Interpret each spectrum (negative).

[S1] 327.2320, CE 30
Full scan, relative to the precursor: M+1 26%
Dominant:
59.014 [C2H3O2-]
Minor:
72.993	78.917	83.050 [C5H7O-]	115.056 [C9H7-]	121.101 [C9H13-]	135.120	147.113	149.136	161.129	175.151 [C13H19-]	229.194 [C17H25- (C5H6O2 lost)]	281.252	283.241 [C21H31- (CO2 lost)]
Trace:
65.040 [C5H5-]	133.098	191.107 [C12H15O2-]	203.105 [C13H15O2-]
Call: Tentatively the lipid FA 22:6 (C22H32O2, [M-H]-). Estimated probability 0.50. RT 50 s.

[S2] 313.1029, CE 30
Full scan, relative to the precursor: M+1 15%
Dominant:
167.034 [C8H7O4-]
Major:
41.999 [CNO-]
Minor:
65.003 [C4HO-]	111.045 [C6H7O2-]	125.025 [C6H5O3-]	137.996	139.039 [C7H7O3-]	139.999	213.027	253.214	258.061 [C10H12NO7- (C3H5N lost)]
Trace:
57.994	109.998	110.022	140.034 [C6H6NO3-]	169.039	183.029	224.088
Call: Tentative composition C13H17N2O7-. Estimated probability 0.69. RT 51 s.

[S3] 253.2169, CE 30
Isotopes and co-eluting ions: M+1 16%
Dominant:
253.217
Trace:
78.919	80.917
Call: Tentative composition C16H29O2-. RT 51 s.

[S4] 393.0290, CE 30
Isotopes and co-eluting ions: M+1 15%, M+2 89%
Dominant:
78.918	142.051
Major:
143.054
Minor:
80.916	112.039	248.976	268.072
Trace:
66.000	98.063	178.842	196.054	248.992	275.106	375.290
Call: Probably not a sample metabolite as such: magnesium adduct ion, MgC13H14O11Na-. Estimated probability 0.50. RT 53 s.

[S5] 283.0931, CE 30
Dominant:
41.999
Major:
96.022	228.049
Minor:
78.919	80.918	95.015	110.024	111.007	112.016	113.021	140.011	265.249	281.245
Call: Tentative formulas, best first: C12H15N2O6-, score 0.72. If right, neutral C12H16N2O6, [M-H]-. Under C12H15N2O6-: main product ions: 228.049 C9H10NO6-, 111.007 C5H3O3-, 110.024 C5H4NO2-, 95.015 C5H3O2-, 41.999 CNO-. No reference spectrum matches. The spectrum may be mixed. RT 49 s.

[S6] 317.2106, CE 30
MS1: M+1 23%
Dominant:
163.148 [C12H19-]
Major:
199.176	273.220 [C19H29O- (CO2 lost)]
Minor:
57.036 [C3H5O-]	67.055 [C5H7-]	80.916	109.063	113.092	123.084	125.098 [C8H13O-]	153.132	165.125	179.146 [C12H19O-]	201.168	219.174 [C15H23O- (C5H6O2 lost)]	255.213 [C19H27- (CH2O3 lost)]	299.198 [C20H27O2- (H2O lost)]	317.208
Call: Ion C20H29O3-, likely [M-H]- of C20H30O3; structure open. Estimated probability 0.83. RT 52 s.

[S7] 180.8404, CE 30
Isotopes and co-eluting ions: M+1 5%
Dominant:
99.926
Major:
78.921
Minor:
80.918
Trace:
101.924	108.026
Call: Likely inorganic or metal-containing ion. Estimated probability 0.80. RT 53 s.

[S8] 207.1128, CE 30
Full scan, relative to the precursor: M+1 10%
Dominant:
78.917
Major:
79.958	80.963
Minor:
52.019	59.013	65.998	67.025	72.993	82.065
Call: By mass alone: 59.013 C2H3O2-, 52.019 C3H2N-. No formula scored well. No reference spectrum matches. RT 51 s.

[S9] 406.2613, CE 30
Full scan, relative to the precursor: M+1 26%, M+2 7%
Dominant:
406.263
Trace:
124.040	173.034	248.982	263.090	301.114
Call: Composition C20H40NO5S-; not identified further. This scan alone may not settle the call. RT 50 s.

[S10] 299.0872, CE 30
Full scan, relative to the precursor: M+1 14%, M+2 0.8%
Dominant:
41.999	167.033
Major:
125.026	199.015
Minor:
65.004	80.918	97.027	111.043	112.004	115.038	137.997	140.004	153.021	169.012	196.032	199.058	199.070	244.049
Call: Tentative formulas, best first: C12H15N2O7-, score 0.69. If right, neutral C12H16N2O7, [M-H]-. Under C12H15N2O7-: main product ions: 199.058 C4H11N2O7-, 169.012 C7H5O5-, 167.033 C3H7N2O6-, 125.026 C6H5O3-, 115.038 C5H7O3-, 112.004 C4H2NO3-, 65.004 C4HO-, 41.999 CNO-. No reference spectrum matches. RT 54 s.

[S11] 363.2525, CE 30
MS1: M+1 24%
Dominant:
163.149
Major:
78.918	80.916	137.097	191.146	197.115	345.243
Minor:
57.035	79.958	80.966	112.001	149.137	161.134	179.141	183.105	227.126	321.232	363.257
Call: Tentative composition C22H35O4-. RT 53 s.

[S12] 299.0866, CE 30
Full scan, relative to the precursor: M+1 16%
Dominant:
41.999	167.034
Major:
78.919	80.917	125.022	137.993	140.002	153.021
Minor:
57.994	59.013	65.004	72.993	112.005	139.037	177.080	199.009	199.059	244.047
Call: By mass alone: 112.005 C4H2NO3-, 72.993 C2HO3-, 59.013 C2H3O2-. No formula scored well. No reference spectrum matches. RT 52 s.

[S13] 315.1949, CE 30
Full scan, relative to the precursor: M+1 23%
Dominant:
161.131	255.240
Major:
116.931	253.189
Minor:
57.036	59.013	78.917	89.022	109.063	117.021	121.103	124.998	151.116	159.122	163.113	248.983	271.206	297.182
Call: Tentative composition C20H27O3-. Some main peaks are unassigned, so the spectrum may be mixed. RT 53 s.

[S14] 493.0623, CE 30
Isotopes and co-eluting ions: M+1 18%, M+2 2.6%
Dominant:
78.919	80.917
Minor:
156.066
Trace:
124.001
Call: Likely inorganic or metal-containing ion. Estimated probability 0.80. RT 53 s.

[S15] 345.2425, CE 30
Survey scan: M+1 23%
Dominant:
163.149 [C12H19-]	227.201 [C14H27O2-]	345.239 [C22H33O3- precursor]
Major:
137.097 [C9H13O-]	197.118 [C11H17O3-]
Minor:
57.035 [C3H5O-]	135.118 [C10H15-]	139.076 [C8H11O2-]	153.131	221.115	231.034	248.980	301.256 [C21H33O- (CO2 lost)]	327.233 [C22H31O2- (H2O lost)]
Trace:
83.054	193.046	207.174	209.113
Call: Ion C22H33O3-, likely [M-H]- of C22H34O3; structure open. Estimated probability 0.76. RT 51 s.

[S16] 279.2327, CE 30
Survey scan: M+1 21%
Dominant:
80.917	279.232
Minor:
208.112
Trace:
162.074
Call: Tentative composition C18H31O2-. This scan alone may not settle the call. Some main peaks are unassigned, so the spectrum may be mixed. RT 50 s.

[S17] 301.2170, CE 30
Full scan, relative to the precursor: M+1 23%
Dominant:
59.014 [C2H3O2-]
Major:
301.213 [C20H29O2- precursor]
Minor:
67.055 [C5H7-]	68.014	83.049 [C5H7O-]	121.105	135.117 [C10H15-]	149.096 [C10H13O-]	149.132 [C11H17-]	203.178	229.196 [C17H25- (C3H4O2 lost)]	255.236	257.232
Trace:
71.015 [C3H3O2-]	112.003	161.135	175.147	223.167
Call: Tentatively the lipid FA 20:5 (C20H30O2, [M-H]-). Estimated probability 0.56. RT 50 s.

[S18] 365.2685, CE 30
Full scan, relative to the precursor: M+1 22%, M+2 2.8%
Dominant:
347.255 [C22H35O3- (H2O lost)]
Minor:
365.272 [C22H37O4- precursor]
Trace:
78.919	80.917	303.265
Call: Ion C22H37O4-, likely [M-H]- of C22H38O4; structure open. Estimated probability 0.75. RT 52 s.
Chance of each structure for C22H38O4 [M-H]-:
CCCCC(C)(C)C=CCC1C(O)CC(=O)C1CCCCCCC(=O)O, p=0.12
8,13-dimethylicosa-8,12-dienedioic acid, CC(=CCCC=C(C)CCCCCCC(=O)O)CCCCCCC(=O)O, p=0.05
other, p=0.83

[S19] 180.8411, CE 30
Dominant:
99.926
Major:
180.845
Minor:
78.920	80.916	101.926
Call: Likely inorganic or metal-containing ion. Estimated probability 0.80. RT 50 s.

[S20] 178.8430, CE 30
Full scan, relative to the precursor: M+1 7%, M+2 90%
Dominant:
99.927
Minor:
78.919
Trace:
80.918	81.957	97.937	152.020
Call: Likely inorganic or metal-containing ion. Estimated probability 0.80. RT 53 s.

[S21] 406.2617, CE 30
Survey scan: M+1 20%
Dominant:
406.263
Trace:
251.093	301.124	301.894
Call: Composition C20H40NO5S-; not identified further. This scan alone may not settle the call. RT 50 s.

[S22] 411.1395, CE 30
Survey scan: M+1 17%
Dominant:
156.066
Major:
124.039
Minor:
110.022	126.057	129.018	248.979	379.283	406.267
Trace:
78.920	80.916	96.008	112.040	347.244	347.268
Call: Tentative formulas, best first: C18H23N2O9-, score 0.28. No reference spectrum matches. RT 50 s.

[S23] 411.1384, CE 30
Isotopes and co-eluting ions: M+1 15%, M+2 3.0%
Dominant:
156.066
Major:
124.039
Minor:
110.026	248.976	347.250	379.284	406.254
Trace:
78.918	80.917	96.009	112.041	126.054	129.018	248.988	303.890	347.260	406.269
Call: Tentative formulas, best first: C18H23N2O9-, score 0.28; C22H23N2O4S-, score 0.10. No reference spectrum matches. RT 50 s.

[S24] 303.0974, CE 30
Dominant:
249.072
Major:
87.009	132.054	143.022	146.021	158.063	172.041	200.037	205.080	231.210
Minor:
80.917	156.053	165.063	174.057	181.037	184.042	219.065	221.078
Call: By mass alone: 87.009 C3H3O3-. No formula scored well. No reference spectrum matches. The spectrum may be mixed. RT 51 s.

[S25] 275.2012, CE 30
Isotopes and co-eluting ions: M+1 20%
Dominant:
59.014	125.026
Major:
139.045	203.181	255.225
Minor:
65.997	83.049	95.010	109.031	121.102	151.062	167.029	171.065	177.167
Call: Tentative composition C18H27O2-. RT 51 s.

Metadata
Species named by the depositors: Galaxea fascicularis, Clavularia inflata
Acquired on: ABI Sciex 6600 TripleTOF
Treatment: control (27 °C)
Time: 72 h
Method: HILIC, negative mode
Material: whole coral holobiont
Run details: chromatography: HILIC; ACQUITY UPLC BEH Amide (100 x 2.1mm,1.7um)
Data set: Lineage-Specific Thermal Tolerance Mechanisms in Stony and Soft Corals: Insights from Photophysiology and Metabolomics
